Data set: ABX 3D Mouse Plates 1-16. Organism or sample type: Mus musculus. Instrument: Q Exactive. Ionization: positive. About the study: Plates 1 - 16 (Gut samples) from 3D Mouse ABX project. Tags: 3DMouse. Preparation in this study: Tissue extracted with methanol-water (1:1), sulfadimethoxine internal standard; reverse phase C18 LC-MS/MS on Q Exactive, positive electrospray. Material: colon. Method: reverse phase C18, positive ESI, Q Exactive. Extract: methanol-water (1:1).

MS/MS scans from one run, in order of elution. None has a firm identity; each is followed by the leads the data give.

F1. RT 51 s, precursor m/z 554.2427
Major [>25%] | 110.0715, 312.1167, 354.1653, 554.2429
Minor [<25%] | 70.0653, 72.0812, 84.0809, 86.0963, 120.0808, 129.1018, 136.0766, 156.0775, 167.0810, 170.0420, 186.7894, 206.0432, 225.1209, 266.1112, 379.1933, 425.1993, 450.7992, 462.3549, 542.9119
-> Losses from the precursor: C5H7NO3 to 425.1993. By mass alone: 120.0808 C8H10N+, 110.0715 C5H8N3+, 86.0963 C5H12N+, 72.0812 C4H10N+, 70.0653 C4H8N+. Possible markers: 120.0808 (phenylalanine immonium), 110.0715 (histidine immonium), 86.0963 (leucine or isoleucine immonium).

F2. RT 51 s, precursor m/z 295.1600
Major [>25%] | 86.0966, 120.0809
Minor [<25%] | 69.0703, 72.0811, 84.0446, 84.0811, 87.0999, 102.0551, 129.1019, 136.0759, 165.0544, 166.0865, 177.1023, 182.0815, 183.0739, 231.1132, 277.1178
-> By mass alone: 120.0809 C8H10N+, 86.0966 C5H12N+, 84.0446 C4H6NO+, 69.0703 C5H9+. Possible markers: 120.0809 (phenylalanine immonium), 86.0966 (leucine or isoleucine immonium).

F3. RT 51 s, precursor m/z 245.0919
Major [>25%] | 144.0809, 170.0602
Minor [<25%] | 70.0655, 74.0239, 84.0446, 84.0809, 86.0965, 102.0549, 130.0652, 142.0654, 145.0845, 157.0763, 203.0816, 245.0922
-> Losses from the precursor: C2H2O to 203.0816, C2H5NO2 to 170.0602. Composition C13H13N2O3+; not identified further. This scan alone may not settle the call.

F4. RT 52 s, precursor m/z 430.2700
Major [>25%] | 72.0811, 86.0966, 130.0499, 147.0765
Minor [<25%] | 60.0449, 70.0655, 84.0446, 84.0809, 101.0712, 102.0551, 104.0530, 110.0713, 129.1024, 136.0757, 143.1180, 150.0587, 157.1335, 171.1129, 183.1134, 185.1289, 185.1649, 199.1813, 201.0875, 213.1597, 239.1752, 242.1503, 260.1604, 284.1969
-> By mass alone: 171.1129 C8H15N2O2+, 147.0765 C5H11N2O3+, 130.0499 C5H8NO3+, 86.0966 C5H12N+, 72.0811 C4H10N+. Possible markers: 86.0966 (leucine or isoleucine immonium). Tentative formulas, best first: C24H36N3O4+, score 0.65. The first would be C24H35N3O4 as [M+H]+.

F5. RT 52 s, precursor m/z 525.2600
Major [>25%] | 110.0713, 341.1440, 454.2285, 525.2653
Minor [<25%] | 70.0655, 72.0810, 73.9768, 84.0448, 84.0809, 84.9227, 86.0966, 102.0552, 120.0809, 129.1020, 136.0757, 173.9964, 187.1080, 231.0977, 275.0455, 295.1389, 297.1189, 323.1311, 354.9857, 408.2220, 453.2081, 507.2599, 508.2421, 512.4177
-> By mass alone: 120.0809 C8H10N+, 110.0713 C5H8N3+, 86.0966 C5H12N+, 84.0809 C5H10N+, 70.0655 C4H8N+. Possible markers: 120.0809 (phenylalanine immonium), 110.0713 (histidine immonium), 86.0966 (leucine or isoleucine immonium).

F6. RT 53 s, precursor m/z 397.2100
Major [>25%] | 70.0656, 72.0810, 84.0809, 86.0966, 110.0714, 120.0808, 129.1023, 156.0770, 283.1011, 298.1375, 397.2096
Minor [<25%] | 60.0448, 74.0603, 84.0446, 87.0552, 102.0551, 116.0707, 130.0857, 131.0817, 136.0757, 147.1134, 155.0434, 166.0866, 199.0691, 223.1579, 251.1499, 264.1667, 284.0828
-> By mass alone: 156.0770 C6H10N3O2+, 110.0714 C5H8N3+, 86.0966 C5H12N+, 72.0810 C4H10N+, 70.0656 C4H8N+. Possible markers: 110.0714 (histidine immonium), 86.0966 (leucine or isoleucine immonium), 70.0656 (proline immonium).

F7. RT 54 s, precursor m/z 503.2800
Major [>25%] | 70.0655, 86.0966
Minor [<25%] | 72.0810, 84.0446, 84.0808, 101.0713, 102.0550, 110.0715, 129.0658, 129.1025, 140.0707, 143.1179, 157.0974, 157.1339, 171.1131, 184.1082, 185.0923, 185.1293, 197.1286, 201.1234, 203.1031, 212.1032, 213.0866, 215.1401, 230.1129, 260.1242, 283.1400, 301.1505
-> Tentative composition C21H39N6O8+. Another ion of the same compound would help confirm this.

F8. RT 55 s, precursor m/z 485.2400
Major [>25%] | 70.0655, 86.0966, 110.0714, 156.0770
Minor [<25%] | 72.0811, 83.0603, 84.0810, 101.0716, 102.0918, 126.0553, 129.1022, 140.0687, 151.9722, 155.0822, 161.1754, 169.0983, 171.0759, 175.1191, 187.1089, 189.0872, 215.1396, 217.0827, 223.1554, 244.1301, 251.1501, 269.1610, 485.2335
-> By mass alone: 156.0770 C6H10N3O2+, 110.0714 C5H8N3+, 86.0966 C5H12N+, 84.0810 C5H10N+, 70.0655 C4H8N+. Possible markers: 110.0714 (histidine immonium), 86.0966 (leucine or isoleucine immonium), 84.0810 (lysine or pipecolate immonium). Tentative formulas, best first: C25H33N4O6+, score 0.10.

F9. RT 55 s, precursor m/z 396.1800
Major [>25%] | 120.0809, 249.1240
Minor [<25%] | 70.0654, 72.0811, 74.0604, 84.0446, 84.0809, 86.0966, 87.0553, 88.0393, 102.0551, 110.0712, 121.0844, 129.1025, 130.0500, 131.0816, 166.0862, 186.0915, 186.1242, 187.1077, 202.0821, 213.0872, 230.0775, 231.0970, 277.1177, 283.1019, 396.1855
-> By mass alone: 120.0809 C8H10N+, 102.0551 C4H8NO2+, 86.0966 C5H12N+, 84.0809 C5H10N+, 72.0811 C4H10N+. Possible markers: 120.0809 (phenylalanine immonium). Tentative formulas, best first: C15H30N3O7S+, score 0.47.

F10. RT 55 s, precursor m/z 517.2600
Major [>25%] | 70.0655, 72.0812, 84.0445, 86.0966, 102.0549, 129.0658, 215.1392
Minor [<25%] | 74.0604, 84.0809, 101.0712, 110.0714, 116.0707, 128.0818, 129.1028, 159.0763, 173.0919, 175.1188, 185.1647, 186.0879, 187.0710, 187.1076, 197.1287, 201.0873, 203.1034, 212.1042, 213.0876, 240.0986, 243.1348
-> By mass alone: 129.0658 C5H9N2O2+, 86.0966 C5H12N+, 84.0445 C4H6NO+, 72.0812 C4H10N+, 70.0655 C4H8N+. Possible markers: 86.0966 (leucine or isoleucine immonium), 84.0445 (glutamate or glutamine fragment), 70.0655 (proline immonium). Tentative formulas, best first: C20H41N2O13+, score 0.46.

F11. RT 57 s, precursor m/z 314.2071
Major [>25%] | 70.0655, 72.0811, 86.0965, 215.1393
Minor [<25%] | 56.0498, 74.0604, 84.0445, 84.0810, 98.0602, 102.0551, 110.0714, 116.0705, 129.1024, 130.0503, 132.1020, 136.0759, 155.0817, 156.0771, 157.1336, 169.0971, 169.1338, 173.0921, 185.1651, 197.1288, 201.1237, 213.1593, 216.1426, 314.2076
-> Losses from the precursor: C5H7NO3 to 185.1651. C15H28N3O4+; most likely C15H27N3O4 as [M+H]+. No structure assigned.

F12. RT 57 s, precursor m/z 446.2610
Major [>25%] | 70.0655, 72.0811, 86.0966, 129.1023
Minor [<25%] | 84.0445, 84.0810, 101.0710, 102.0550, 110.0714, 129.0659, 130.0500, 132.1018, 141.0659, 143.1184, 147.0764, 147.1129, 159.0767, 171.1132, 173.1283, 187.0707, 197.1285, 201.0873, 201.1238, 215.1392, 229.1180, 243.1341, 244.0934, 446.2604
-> C19H36N5O7+; most likely C19H35N5O7 as [M+H]+. No structure assigned. This scan alone may not settle the call.
Chance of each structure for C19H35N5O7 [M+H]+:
- 0.09 CC(C)CC(NC(=O)C(CO)NC(=O)C(CCC(N)=O)NC(=O)C(N)C(C)C)C(=O)O (in silico)
- 0.05 CCC(C)C(NC(=O)C(CO)NC(=O)C(CCC(N)=O)NC(=O)C(N)C(C)C)C(=O)O (in silico)
- 0.86 something else

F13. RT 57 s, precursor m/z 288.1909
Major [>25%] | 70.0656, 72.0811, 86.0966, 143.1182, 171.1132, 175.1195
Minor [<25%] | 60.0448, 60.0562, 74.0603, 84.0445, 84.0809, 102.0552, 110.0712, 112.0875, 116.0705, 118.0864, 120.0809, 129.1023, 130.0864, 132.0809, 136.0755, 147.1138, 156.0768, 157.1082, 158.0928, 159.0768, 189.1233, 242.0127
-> [M+H]+ of C13H25N3O4; a weak lead is Val-Ala-Val, CC(NC(=O)C(N)C(C)C)C(=O)NC(C(=O)O)C(C)C or something close to it. Class: Polypeptides.
Chance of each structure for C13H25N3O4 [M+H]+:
- 0.50 Val-Ala-Val, CC(NC(=O)C(N)C(C)C)C(=O)NC(C(=O)O)C(C)C
- 0.50 something else

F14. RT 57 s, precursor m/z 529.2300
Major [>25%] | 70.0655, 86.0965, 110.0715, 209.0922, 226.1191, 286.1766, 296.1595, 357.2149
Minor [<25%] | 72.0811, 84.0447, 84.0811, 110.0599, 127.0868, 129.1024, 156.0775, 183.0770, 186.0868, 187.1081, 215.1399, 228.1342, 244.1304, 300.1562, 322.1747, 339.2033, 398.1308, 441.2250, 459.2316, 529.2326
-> By mass alone: 110.0715 C5H8N3+, 110.0599 C6H8NO+, 86.0965 C5H12N+, 84.0811 C5H10N+, 70.0655 C4H8N+. Possible markers: 110.0715 (histidine immonium), 86.0965 (leucine or isoleucine immonium), 84.0811 (lysine or pipecolate immonium).

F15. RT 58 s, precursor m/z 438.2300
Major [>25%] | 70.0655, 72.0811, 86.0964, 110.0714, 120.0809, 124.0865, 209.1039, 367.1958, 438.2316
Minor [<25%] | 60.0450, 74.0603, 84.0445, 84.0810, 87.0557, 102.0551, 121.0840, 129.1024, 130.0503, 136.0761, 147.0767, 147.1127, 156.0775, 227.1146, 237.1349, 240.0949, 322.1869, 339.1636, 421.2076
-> Tentative composition C18H33N5NaO6+. This scan alone may not settle the call.

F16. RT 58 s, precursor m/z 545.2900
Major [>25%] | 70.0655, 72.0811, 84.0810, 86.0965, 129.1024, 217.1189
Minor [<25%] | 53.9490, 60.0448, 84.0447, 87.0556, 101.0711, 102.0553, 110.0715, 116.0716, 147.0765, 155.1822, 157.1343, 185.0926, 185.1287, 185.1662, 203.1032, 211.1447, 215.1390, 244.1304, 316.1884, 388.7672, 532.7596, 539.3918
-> By mass alone: 157.1343 C8H17N2O+, 86.0965 C5H12N+, 84.0810 C5H10N+, 72.0811 C4H10N+, 70.0655 C4H8N+. Possible markers: 86.0965 (leucine or isoleucine immonium), 84.0810 (lysine or pipecolate immonium), 70.0655 (proline immonium).

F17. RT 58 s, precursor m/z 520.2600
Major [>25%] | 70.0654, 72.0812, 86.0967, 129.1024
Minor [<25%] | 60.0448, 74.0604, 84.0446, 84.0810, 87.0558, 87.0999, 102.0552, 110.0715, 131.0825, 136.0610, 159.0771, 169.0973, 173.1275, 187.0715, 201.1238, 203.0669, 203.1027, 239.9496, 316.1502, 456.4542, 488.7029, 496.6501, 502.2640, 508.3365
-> C21H38N5O10+; most likely C21H37N5O10 as [M+H]+. No structure assigned. This scan alone may not settle the call.
Chance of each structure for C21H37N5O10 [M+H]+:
- 0.11 CC(C)CC(NC(=O)C(CCC(=O)O)NC(=O)C(NC(=O)CN)C(C)O)C(=O)NC(C(=O)O)C(C)O (in silico)
- 0.89 something else

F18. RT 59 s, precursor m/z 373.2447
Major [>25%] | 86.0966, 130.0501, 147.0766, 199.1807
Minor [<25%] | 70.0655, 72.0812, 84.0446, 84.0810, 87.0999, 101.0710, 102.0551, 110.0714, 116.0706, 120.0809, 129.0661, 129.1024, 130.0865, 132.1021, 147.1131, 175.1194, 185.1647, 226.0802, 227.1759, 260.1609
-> [M+H]+ of C17H32N4O5; a weak lead is Ile-Ile-Gln, CCC(C)C(N)C(=O)NC(C(=O)NC(CCC(N)=O)C(=O)O)C(C)CC or something close to it.
Chance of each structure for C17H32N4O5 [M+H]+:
- 0.12 Ile-Ile-Gln, CCC(C)C(N)C(=O)NC(C(=O)NC(CCC(N)=O)C(=O)O)C(C)CC
- 0.04 Ile-Leu-Gln, CCC(C)C(N)C(=O)NC(CC(C)C)C(=O)NC(CCC(N)=O)C(=O)O
- 0.03 Leu-Leu-Gln, CC(C)CC(N)C(=O)NC(CC(C)C)C(=O)NC(CCC(N)=O)C(=O)O
- 0.81 something else

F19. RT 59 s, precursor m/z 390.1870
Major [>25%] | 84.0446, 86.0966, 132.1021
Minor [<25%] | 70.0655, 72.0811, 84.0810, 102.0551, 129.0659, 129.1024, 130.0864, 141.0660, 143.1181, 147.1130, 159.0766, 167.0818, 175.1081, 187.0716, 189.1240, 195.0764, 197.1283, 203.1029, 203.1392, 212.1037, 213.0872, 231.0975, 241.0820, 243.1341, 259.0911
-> [M+H]+ of C16H27N3O8; a weak lead is Glu-Glu-Ile, CCC(C)C(NC(=O)C(CCC(=O)O)NC(=O)C(N)CCC(=O)O)C(=O)O or something close to it.
Chance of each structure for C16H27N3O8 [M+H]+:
- 0.12 Glu-Glu-Ile, CCC(C)C(NC(=O)C(CCC(=O)O)NC(=O)C(N)CCC(=O)O)C(=O)O
- 0.08 Glu-Glu-Leu, CC(C)CC(NC(=O)C(CCC(=O)O)NC(=O)C(N)CCC(=O)O)C(=O)O
- 0.80 something else
